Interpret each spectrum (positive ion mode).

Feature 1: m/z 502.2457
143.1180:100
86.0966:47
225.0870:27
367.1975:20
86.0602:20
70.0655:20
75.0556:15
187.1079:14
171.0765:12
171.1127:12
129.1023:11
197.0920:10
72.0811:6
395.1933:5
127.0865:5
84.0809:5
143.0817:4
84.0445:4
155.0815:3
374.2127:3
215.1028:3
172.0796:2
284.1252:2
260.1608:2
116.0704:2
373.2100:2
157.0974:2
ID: By mass alone: 171.0765 C7H11N2O3+, 143.1180 C7H15N2O+, 86.0966 C5H12N+, 86.0602 C4H8NO+, 75.0556 C2H7N2O+, 72.0811 C4H10N+, 70.0655 C4H8N+. Possible markers: 86.0966 (leucine or isoleucine immonium), 70.0655 (proline immonium). It comes off at 1.2 min.

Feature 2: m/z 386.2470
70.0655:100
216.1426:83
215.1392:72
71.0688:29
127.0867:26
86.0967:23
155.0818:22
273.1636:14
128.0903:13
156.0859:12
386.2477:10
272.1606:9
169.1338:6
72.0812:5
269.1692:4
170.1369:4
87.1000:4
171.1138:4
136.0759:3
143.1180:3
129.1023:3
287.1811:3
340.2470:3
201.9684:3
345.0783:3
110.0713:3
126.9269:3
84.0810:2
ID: Ion C18H33N4O5+, likely [M+H]+ of C18H32N4O5; structure open. What was isolated is the M+1 isotope of that ion. (p = 0.78). It comes off at 2.0 min.

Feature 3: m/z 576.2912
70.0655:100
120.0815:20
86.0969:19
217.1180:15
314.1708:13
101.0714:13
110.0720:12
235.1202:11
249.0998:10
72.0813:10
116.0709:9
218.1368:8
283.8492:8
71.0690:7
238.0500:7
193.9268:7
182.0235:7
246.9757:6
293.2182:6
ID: By mass alone: 120.0815 C8H10N+, 116.0709 C5H10NO2+, 101.0714 C4H9N2O+, 86.0969 C5H12N+, 72.0813 C4H10N+, 70.0655 C4H8N+. Possible markers: 120.0815 (phenylalanine immonium), 86.0969 (leucine or isoleucine immonium), 70.0655 (proline immonium). It comes off at 2.8 min.

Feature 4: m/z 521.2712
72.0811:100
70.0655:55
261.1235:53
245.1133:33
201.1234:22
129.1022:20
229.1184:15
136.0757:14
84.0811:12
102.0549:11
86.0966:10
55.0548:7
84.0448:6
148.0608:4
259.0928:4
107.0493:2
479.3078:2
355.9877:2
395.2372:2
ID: By mass alone: 102.0549 C4H8NO2+, 86.0966 C5H12N+, 84.0811 C5H10N+, 84.0448 C4H6NO+, 72.0811 C4H10N+, 70.0655 C4H8N+, 55.0548 C4H7+. Possible markers: 70.0655 (proline immonium). Formula candidates: C23H41N2O11+ 0.42. It comes off at 3.0 min.

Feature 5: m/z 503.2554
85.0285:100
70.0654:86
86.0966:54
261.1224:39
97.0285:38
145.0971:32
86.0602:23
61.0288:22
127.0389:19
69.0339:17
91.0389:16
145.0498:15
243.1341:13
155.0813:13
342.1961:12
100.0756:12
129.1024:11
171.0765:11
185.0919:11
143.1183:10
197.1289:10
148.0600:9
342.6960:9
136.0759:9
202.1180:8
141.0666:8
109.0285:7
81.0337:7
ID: By mass alone: 171.0765 C7H11N2O3+, 145.0971 C6H13N2O2+, 143.1183 C7H15N2O+, 136.0759 C8H10NO+, 129.1024 C6H13N2O+, 109.0285 C6H5O2+, 91.0389 C3H7O3+, 86.0966 C5H12N+, 86.0602 C4H8NO+, 85.0285 C4H5O2+, 81.0337 C5H5O+, 70.0654 C4H8N+, 69.0339 C4H5O+, 61.0288 C2H5O2+. Possible markers: 86.0966 (leucine or isoleucine immonium), 70.0654 (proline immonium). Formula candidates: C30H35N2O5+ 0.11. It comes off at 3.0 min.

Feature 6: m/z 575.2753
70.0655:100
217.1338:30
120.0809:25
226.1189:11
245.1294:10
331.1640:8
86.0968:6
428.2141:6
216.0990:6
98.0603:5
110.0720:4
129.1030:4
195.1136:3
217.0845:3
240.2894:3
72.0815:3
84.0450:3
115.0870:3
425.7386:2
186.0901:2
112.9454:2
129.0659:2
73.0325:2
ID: By mass alone: 120.0809 C8H10N+, 98.0603 C5H8NO+, 86.0968 C5H12N+, 70.0655 C4H8N+. Possible markers: 120.0809 (phenylalanine immonium), 70.0655 (proline immonium). Formula candidates: C33H39N2O7+ 0.10. It comes off at 3.2 min.

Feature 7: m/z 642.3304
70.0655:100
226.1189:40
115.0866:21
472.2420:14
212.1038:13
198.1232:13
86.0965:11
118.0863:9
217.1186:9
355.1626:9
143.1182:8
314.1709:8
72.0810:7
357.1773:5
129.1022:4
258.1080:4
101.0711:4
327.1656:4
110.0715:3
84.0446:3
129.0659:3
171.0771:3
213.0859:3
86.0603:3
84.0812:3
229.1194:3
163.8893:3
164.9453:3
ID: By mass alone: 143.1182 C7H15N2O+, 118.0863 C5H12NO2+, 115.0866 C5H11N2O+, 86.0965 C5H12N+, 72.0810 C4H10N+, 70.0655 C4H8N+. Possible markers: 70.0655 (proline immonium). It comes off at 3.3 min.

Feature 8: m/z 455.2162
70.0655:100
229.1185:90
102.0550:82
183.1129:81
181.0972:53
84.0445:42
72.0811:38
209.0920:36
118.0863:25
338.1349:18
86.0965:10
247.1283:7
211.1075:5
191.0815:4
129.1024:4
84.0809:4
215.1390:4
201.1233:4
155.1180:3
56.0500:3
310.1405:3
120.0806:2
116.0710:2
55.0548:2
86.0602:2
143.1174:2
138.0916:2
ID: Ion C20H31N4O8+, likely [M+H]+ of C20H30N4O8; structure open. Class: Polypeptides. (p = 0.87). It comes off at 4.0 min.
Annotated peaks: m/z 70.0655 C4H8N+ | m/z 72.0811 C4H10N+ | m/z 84.0445 C4H6NO+ | m/z 86.0965 C5H12N+ | m/z 102.0550 C4H8NO2+ | m/z 118.0863 C5H12NO2+ | m/z 181.0972 C9H13N2O2+ | m/z 183.1129 C9H15N2O2+ | m/z 191.0815 C10H11N2O2+ | m/z 209.0920 C10H13N2O3+ | m/z 211.1075 C10H15N2O3+ | m/z 229.1185 C10H17N2O4+ | m/z 247.1283 C10H19N2O5+ | m/z 338.1349 C15H20N3O6+
Possible structures for C20H32N4O9 [M+H-H2O]+ (probability): CC(C)C(NC(=O)C(CCC(=O)O)NC(=O)C1CCCN1C(=O)C(N)CCC(=O)O)C(=O)O (in silico), p=10% | not listed, p=90%

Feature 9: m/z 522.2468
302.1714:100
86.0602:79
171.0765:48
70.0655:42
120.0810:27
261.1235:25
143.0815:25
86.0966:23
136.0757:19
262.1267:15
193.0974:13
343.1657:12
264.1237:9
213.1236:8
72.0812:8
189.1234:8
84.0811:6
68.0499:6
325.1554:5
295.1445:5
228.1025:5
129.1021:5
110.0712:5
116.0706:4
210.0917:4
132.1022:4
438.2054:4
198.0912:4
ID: By mass alone: 171.0765 C7H11N2O3+, 143.0815 C6H11N2O2+, 120.0810 C8H10N+, 86.0966 C5H12N+, 86.0602 C4H8NO+, 84.0811 C5H10N+, 72.0812 C4H10N+, 70.0655 C4H8N+, 68.0499 C4H6N+. Possible markers: 120.0810 (phenylalanine immonium), 86.0966 (leucine or isoleucine immonium), 70.0655 (proline immonium). It comes off at 4.1 min.

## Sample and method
Source: Bacteroides thetaiotaomicron
Mass spectrometer: Q Exactive
Preparation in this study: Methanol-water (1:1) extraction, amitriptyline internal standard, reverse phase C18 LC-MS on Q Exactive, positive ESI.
Sample metadata: medium: diluted BHI; time: 12 h; material: culture supernatant; treatment: none (BHI only); setting: anaerobic; strain: VPI-5482; method: C18 reverse phase, positive ESI, Q Exactive; extract: methanol-water (1:1); dose: 50 uL
Study: Bacteroides thetaiotaomicron
Accession: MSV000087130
